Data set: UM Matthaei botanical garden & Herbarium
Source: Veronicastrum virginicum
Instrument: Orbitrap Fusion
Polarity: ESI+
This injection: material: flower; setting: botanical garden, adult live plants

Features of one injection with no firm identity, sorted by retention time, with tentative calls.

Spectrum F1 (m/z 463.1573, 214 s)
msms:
- [82.913, 7]
- [82.919, 8]
- [103.897, 6]
- [189.050, 7]
- [205.047, 197, "C9H10NaO4+"]
- [248.171, 8]
- [266.076, 143, "C11H15NaO6+•"]
- [267.083, 17]
- [310.858, 9]
- [335.400, 25]
- [433.146, 8, "C20H26NaO9+ (CH2O lost)"]
- [463.157, 999, "C21H28NaO10+ (precursor)"]
Tentatively COc1cc(C(O)C(CO)Oc2c(OC)cc(C(O)C(O)CO)cc2OC)ccc1O (C21H28O10, [M+Na]+).
Ranked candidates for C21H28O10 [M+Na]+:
  COc1cc(C(O)C(CO)Oc2c(OC)cc(C(O)C(O)CO)cc2OC)ccc1O 0.59
  other 0.41

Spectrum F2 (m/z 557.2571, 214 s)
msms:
- [53.074, 14]
- [60.926, 16]
- [109.121, 22]
- [175.147, 21]
- [203.052, 110, "C6H12NaO6+"]
- [348.381, 19]
- [377.193, 130, "C19H30NaO6+"]
- [379.206, 32]
- [517.212, 19]
- [537.293, 22]
- [557.257, 999, "C25H42NaO12+ (precursor)"]
Ion C25H42NaO12+, likely [M+Na]+ of C25H42O12; structure open. Class: Prenol lipids. This ion alone may not settle the call.

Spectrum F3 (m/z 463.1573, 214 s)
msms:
- [72.039, 5]
- [112.845, 7]
- [163.039, 10, "C9H7O3+"]
- [205.047, 165, "C9H10NaO4+"]
- [211.168, 8]
- [266.076, 130, "C11H15NaO6+•"]
- [267.083, 25, "C11H16NaO6+"]
- [410.678, 8]
- [415.136, 9, "C20H24NaO8+ (CH4O2 lost)"]
- [463.157, 999, "C21H28NaO10+ (precursor)"]
Tentatively COc1cc(C(O)C(CO)Oc2c(OC)cc(C(O)C(O)CO)cc2OC)ccc1O (C21H28O10, [M+Na]+).
Ranked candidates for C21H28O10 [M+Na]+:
  COc1cc(C(O)C(CO)Oc2c(OC)cc(C(O)C(O)CO)cc2OC)ccc1O 0.60
  other 0.40

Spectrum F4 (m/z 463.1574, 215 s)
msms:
- [76.098, 22]
- [205.048, 136, "C9H10NaO4+"]
- [208.122, 25]
- [231.792, 27]
- [266.075, 112, "C11H15NaO6+•"]
- [454.653, 25]
- [463.157, 999, "C21H28NaO10+ (precursor)"]
Tentative composition C21H28NaO10+.

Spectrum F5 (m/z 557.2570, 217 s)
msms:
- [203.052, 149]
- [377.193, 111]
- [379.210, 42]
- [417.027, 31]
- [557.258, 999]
Composition C25H42NaO12+; not identified further. This scan alone may not settle the call.

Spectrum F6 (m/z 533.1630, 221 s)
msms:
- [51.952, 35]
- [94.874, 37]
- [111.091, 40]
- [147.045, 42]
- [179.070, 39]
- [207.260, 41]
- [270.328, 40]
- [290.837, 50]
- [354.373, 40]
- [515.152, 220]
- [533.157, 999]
Losses from the precursor: H2O to 515.152. Ranked ion formulas (unconfirmed): C24H30NaO12+ 0.57. The first would be C24H30O12 as [M+Na]+. If C24H30NaO12+: peaks explained: 515.152 C24H28NaO11+, 179.070 C10H11O3+, 147.045 C9H7O2+.

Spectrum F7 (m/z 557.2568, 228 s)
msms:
- [163.075, 6, "C10H11O2+"]
- [175.148, 17, "C13H19+"]
- [201.037, 6, "C6H10NaO6+"]
- [203.053, 111, "C6H12NaO6+"]
- [310.387, 5]
- [327.678, 6]
- [377.193, 100, "C19H30NaO6+"]
- [379.210, 37, "C19H32NaO6+"]
- [557.257, 999, "C25H42NaO12+ (precursor)"]
Tentatively CC1=C(C=CC(C)OC2OC(CO)C(O)C(O)C2O)C(C)(C)CC(OC2OC(CO)C(O)C(O)C2O)C1 or a related isomer (C25H42O12, [M+Na]+). Class: Prenol lipids.
Ranked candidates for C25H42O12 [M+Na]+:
  CC1=C(C=CC(C)OC2OC(CO)C(O)C(O)C2O)C(C)(C)CC(OC2OC(CO)C(O)C(O)C2O)C1 0.61
  other 0.39

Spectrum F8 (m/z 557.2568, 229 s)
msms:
- [175.148, 12, "C13H19+"]
- [203.053, 104, "C6H12NaO6+"]
- [377.193, 100, "C19H30NaO6+"]
- [379.208, 32, "C19H32NaO6+"]
- [557.257, 999, "C25H42NaO12+ (precursor)"]
Tentatively CC1=C(C=CC(C)OC2OC(CO)C(O)C(O)C2O)C(C)(C)CC(OC2OC(CO)C(O)C(O)C2O)C1 or a related isomer (C25H42O12, [M+Na]+). Class: Prenol lipids.
Ranked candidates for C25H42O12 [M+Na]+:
  CC1=C(C=CC(C)OC2OC(CO)C(O)C(O)C2O)C(C)(C)CC(OC2OC(CO)C(O)C(O)C2O)C1 0.61
  other 0.39

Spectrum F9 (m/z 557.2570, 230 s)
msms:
- [85.029, 6]
- [147.044, 9, "C9H7O2+"]
- [163.039, 10, "C9H7O3+"]
- [175.148, 26, "C13H19+"]
- [203.053, 153, "C6H12NaO6+"]
- [348.074, 5]
- [377.193, 141, "C19H30NaO6+"]
- [379.209, 29, "C19H32NaO6+"]
- [557.257, 999, "C25H42NaO12+ (precursor)"]
Tentatively CC1=C(C=CC(C)OC2OC(CO)C(O)C(O)C2O)C(C)(C)CC(OC2OC(CO)C(O)C(O)C2O)C1 or a related isomer (C25H42O12, [M+Na]+). Class: Prenol lipids.
Ranked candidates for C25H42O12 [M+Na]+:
  CC1=C(C=CC(C)OC2OC(CO)C(O)C(O)C2O)C(C)(C)CC(OC2OC(CO)C(O)C(O)C2O)C1 0.61
  other 0.39

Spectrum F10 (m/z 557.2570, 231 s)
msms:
- [59.944, 20]
- [137.060, 32, "C8H9O2+"]
- [147.044, 62, "C9H7O2+"]
- [163.039, 86, "C9H7O3+"]
- [203.053, 144, "C6H12NaO6+"]
- [219.793, 24]
- [377.194, 108, "C19H30NaO6+"]
- [379.209, 30, "C19H32NaO6+"]
- [401.797, 32]
- [557.258, 999, "C25H42NaO12+ (precursor)"]
Tentative composition C25H42NaO12+.

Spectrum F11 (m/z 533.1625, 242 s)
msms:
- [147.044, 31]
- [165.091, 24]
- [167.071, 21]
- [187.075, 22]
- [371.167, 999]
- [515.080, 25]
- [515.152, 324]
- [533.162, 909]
Losses from the precursor: H2O to 515.152. Ranked ion formulas (unconfirmed): C24H30NaO12+ 0.88. The first would be C24H30O12 as [M+Na]+.

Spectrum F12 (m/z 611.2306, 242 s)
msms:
- [163.039, 85, "C9H7O3+"]
- [287.055, 999]
- [287.124, 177]
- [347.095, 67, "C12H20NaO10+"]
- [449.109, 77, "C19H22NaO11+"]
- [449.178, 206, "C21H30NaO9+"]
- [611.231, 105, "C27H40NaO14+ (precursor)"]
Tentative composition C27H40NaO14+. This ion alone may not settle the call.

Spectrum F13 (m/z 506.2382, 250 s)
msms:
- [83.050, 25]
- [131.049, 931]
- [176.107, 69, "C11H14NO+"]
- [194.118, 291, "C11H16NO2+"]
- [212.128, 119, "C11H18NO3+"]
- [277.107, 48, "C15H17O5+"]
- [470.220, 20]
- [488.228, 364, "C26H34NO8+ (H2O lost)"]
- [506.238, 999, "C26H36NO9+ (precursor)"]
Tentative composition C26H36NO9+.

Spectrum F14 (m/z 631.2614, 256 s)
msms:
- [70.066, 82, "C4H8N+"]
- [85.028, 21]
- [108.893, 22]
- [112.087, 49, "C5H10N3+"]
- [118.842, 23]
- [131.049, 759]
- [132.053, 40]
- [147.044, 40, "C9H7O2+"]
- [163.039, 85, "C9H7O3+"]
- [177.055, 41, "C10H9O3+"]
- [276.099, 36, "C13H14N3O4+"]
- [277.106, 118]
- [320.124, 27]
- [355.163, 111, "C15H23N4O6+"]
- [413.161, 29]
- [577.184, 29]
- [613.247, 65]
- [631.261, 999, "C30H39N4O11+ (precursor)"]
Tentative composition C30H39N4O11+.

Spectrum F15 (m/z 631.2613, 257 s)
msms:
- [70.066, 79, "C4H8N+"]
- [82.921, 25]
- [111.044, 26]
- [112.087, 83, "C5H10N3+"]
- [131.049, 841]
- [131.127, 18]
- [145.029, 21]
- [147.044, 66, "C9H7O2+"]
- [163.039, 44, "C9H7O3+"]
- [177.055, 32]
- [242.916, 21]
- [259.108, 19]
- [276.094, 27]
- [277.108, 89]
- [311.169, 26]
- [355.161, 138]
- [613.251, 84, "C30H37N4O10+ (H2O lost)"]
- [631.260, 999, "C30H39N4O11+ (precursor)"]
Tentative composition C30H39N4O11+.

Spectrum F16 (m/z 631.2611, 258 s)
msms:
- [70.066, 93, "C4H8N+"]
- [83.050, 18]
- [112.088, 79, "C5H10N3+"]
- [131.049, 780]
- [132.053, 18]
- [147.044, 102, "C9H7O2+"]
- [163.039, 34, "C9H7O3+"]
- [177.054, 48, "C10H9O3+"]
- [258.124, 18]
- [276.097, 27]
- [277.105, 77, "C10H17N2O7+"]
- [302.113, 18]
- [337.152, 18]
- [355.162, 99]
- [585.518, 19]
- [587.268, 20]
- [613.246, 59]
- [631.261, 999, "C30H39N4O11+ (precursor)"]
Tentative composition C30H39N4O11+.

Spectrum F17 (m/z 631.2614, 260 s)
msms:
- [70.066, 106, "C4H8N+"]
- [82.921, 24]
- [83.050, 35, "C5H7O+"]
- [111.044, 24]
- [112.087, 84, "C5H10N3+"]
- [131.049, 710]
- [132.052, 21]
- [147.044, 60, "C9H7O2+"]
- [163.038, 25]
- [177.054, 40, "C10H9O3+"]
- [276.099, 21]
- [277.107, 89, "C15H17O5+"]
- [320.123, 27]
- [337.149, 22]
- [355.161, 119]
- [613.250, 62, "C30H37N4O10+ (H2O lost)"]
- [631.260, 999, "C30H39N4O11+ (precursor)"]
Tentative composition C30H39N4O11+.

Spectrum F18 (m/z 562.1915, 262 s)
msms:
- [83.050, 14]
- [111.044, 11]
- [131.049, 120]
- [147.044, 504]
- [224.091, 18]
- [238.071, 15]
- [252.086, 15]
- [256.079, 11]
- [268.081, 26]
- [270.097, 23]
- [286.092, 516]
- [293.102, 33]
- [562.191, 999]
Ranked ion formulas (unconfirmed): C27H32NO12+ 0.88. If C27H32NO12+: peaks explained: 293.102 C15H17O6+, 286.092 C12H16NO7+, 270.097 C12H16NO6+, 268.081 C12H14NO6+, 147.044 C9H7O2+.

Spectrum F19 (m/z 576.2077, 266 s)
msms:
- [131.049, 56]
- [147.044, 205, "C9H7O2+"]
- [176.070, 7]
- [220.060, 6]
- [222.075, 6]
- [238.071, 168, "C11H12NO5+"]
- [238.108, 7]
- [256.081, 78, "C11H14NO6+"]
- [266.103, 7]
- [282.099, 14, "C13H16NO6+"]
- [293.102, 24, "C15H17O6+"]
- [300.108, 302, "C13H18NO7+"]
- [430.128, 146, "C25H20NO6+"]
- [532.180, 49, "C26H30NO11+ (C2H4O lost)"]
- [576.207, 999, "C28H34NO12+ (precursor)"]
Tentative composition C28H34NO12+.

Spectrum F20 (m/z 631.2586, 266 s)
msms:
- [70.066, 112, "C4H8N+"]
- [111.044, 28, "C6H7O2+"]
- [112.087, 102, "C5H10N3+"]
- [114.091, 25]
- [131.049, 586]
- [147.044, 60, "C9H7O2+"]
- [163.039, 29, "C9H7O3+"]
- [177.055, 51, "C10H9O3+"]
- [276.097, 30]
- [277.106, 80, "C13H15N3O4+•"]
- [302.114, 20]
- [311.165, 19]
- [337.148, 18]
- [355.154, 92, "C21H23O5+"]
- [463.235, 16]
- [587.269, 23]
- [613.252, 80, "C30H37N4O10+ (H2O lost)"]
- [631.258, 999, "C30H39N4O11+ (precursor)"]
Tentative composition C30H39N4O11+.

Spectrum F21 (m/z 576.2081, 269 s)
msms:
- [131.049, 165]
- [132.053, 23]
- [147.044, 999, "C9H7O2+"]
- [148.048, 20]
- [163.038, 28]
- [222.076, 86, "C11H12NO4+"]
- [248.091, 33]
- [266.101, 24]
- [268.081, 95, "C12H14NO6+"]
- [270.097, 55, "C12H16NO6+"]
- [293.102, 107, "C15H17O6+"]
- [300.108, 228, "C13H18NO7+"]
- [430.129, 112, "C25H20NO6+"]
- [544.180, 88, "C27H30NO11+ (CH4O lost)"]
- [576.207, 861, "C28H34NO12+ (precursor)"]
Tentative composition C28H34NO12+.

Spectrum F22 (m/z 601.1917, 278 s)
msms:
- [83.050, 40]
- [107.050, 34]
- [111.044, 53, "C6H7O2+"]
- [131.049, 28]
- [147.044, 999, "C9H7O2+"]
- [201.055, 28]
- [213.091, 23]
- [275.091, 121, "C15H15O5+"]
- [293.103, 57, "C15H17O6+"]
- [439.140, 28]
Tentative composition C30H33O13+.

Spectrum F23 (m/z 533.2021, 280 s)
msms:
- [85.029, 100, "C4H5O2+"]
- [97.029, 53, "C5H5O2+"]
- [107.049, 67, "C7H7O+"]
- [161.059, 84, "C10H9O2+"]
- [167.070, 999, "C9H11O3+"]
- [175.075, 452, "C11H11O2+"]
- [187.075, 166, "C12H11O2+"]
- [191.070, 154, "C11H11O3+"]
- [193.086, 193, "C11H13O3+"]
- [199.075, 119, "C13H11O2+"]
- [261.090, 52]
- [281.116, 64]
- [289.086, 101, "C19H13O3+"]
- [309.112, 121, "C19H17O4+"]
- [321.112, 223, "C20H17O4+"]
- [341.138, 198, "C20H21O5+"]
- [353.138, 297, "C21H21O5+"]
- [515.151, 170]
Tentatively COc1cc(C2Oc3c(OC)cc(C=CCO)cc3C2COC2OC(CO)C(O)C(O)C2O)cc(OC)c1O or a related isomer (C27H34O12, [M+H-H2O]+). Class: 2-arylbenzofuran flavonoids.

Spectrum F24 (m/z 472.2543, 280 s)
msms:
- [131.049, 87]
- [145.101, 77, "C11H13+"]
- [147.044, 79, "C9H7O2+"]
- [157.101, 151, "C12H13+"]
- [163.112, 108, "C11H15O+"]
- [169.101, 61, "C13H13+"]
- [171.117, 180, "C13H15+"]
- [177.055, 47, "C10H9O3+"]
- [183.117, 76, "C14H15+"]
- [189.091, 119, "C12H13O2+"]
- [201.127, 72, "C14H17O+"]
- [208.119, 96, "C8H18NO5+"]
- [217.122, 999, "C14H17O2+"]
- [217.143, 63, "C11H21O4+"]
- [229.123, 140, "C15H17O2+"]
- [247.133, 391, "C15H19O3+"]
- [310.200, 314, "C17H28NO4+"]
- [326.112, 48]
Tentative composition C23H38NO9+. Class: Prenol lipids. This scan alone may not settle the call.

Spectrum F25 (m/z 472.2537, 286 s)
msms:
- [143.086, 41, "C11H11+"]
- [145.101, 81, "C11H13+"]
- [157.101, 165, "C12H13+"]
- [162.054, 64, "C9H8NO2+"]
- [163.112, 120, "C11H15O+"]
- [169.101, 67, "C13H13+"]
- [171.117, 136, "C13H15+"]
- [177.054, 24]
- [183.117, 111, "C14H15+"]
- [189.091, 135, "C12H13O2+"]
- [199.112, 28]
- [201.127, 128, "C14H17O+"]
- [217.122, 999, "C14H17O2+"]
- [219.138, 39]
- [229.122, 186, "C15H17O2+"]
- [247.133, 442, "C15H19O3+"]
- [265.144, 40, "C15H21O4+"]
- [472.257, 133, "C23H38NO9+ (precursor)"]
Tentative composition C23H38NO9+. This scan alone may not settle the call.
